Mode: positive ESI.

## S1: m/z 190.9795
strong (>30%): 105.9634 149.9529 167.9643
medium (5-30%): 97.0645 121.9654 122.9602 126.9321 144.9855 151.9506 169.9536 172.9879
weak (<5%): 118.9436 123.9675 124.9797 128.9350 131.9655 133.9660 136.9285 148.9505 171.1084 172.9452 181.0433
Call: Likely inorganic or metal-containing ion. Elutes at 34 s.

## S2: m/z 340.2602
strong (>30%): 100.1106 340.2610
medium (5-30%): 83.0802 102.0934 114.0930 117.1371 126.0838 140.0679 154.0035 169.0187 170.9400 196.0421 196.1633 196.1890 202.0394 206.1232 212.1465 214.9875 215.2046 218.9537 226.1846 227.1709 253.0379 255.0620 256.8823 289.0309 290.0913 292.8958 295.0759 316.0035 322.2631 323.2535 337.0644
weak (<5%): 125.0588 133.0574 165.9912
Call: Fragments with one fitting formula: 117.1371 C6H17N2+, 100.1106 C6H14N+. Elutes at 146 s.

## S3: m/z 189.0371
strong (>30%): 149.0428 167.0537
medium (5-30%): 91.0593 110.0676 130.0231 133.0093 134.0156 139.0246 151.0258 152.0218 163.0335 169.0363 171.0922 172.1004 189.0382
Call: Likely siloxane background ion. Elutes at 156 s.

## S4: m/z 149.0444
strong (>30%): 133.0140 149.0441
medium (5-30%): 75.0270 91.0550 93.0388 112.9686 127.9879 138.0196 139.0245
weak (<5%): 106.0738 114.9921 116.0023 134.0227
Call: Tentative composition C5H9O5+. This scan alone may not settle the call. Elutes at 156 s.
Assigned peaks: 133.0140 C4H5O5+ loss of CH4 | 149.0441 C5H9O5+ (precursor)

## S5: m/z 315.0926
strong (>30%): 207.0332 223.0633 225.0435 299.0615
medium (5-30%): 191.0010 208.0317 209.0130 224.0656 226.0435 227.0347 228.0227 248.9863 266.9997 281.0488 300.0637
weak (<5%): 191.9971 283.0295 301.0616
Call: Likely siloxane background ion. Elutes at 254 s.

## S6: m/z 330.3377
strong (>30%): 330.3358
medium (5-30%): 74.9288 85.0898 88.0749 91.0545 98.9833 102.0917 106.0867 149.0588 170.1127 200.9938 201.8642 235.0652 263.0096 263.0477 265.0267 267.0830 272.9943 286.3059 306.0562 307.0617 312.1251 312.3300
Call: Tentative composition C20H44NO2+. Elutes at 268 s.

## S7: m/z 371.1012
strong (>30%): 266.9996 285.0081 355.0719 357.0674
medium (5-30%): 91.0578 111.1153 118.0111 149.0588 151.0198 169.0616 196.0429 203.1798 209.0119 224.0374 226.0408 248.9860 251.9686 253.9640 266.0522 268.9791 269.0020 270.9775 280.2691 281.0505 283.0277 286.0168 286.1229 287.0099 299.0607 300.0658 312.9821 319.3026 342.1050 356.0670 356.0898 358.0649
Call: Fragments with one fitting formula: 111.1153 C8H15+. Elutes at 306 s.

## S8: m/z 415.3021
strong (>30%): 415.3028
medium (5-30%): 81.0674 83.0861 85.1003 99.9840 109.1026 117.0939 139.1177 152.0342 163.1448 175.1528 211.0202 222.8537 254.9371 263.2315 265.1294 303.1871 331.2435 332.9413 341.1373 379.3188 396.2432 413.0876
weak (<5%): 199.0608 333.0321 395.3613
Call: Fragments with one fitting formula: 85.1003 C6H13+, 83.0861 C6H11+. Elutes at 310 s.

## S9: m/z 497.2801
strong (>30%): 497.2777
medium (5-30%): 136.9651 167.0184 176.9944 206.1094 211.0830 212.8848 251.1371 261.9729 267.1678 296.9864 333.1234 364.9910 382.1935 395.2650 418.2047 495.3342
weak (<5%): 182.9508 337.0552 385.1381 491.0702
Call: Ion formula C28H43NaO4P+; adduct and structure open. This ion alone may not settle the call. Elutes at 388 s.

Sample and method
Mass spectrometer: maXis
Run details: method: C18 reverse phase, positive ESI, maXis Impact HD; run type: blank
Project: HMP cultures full set
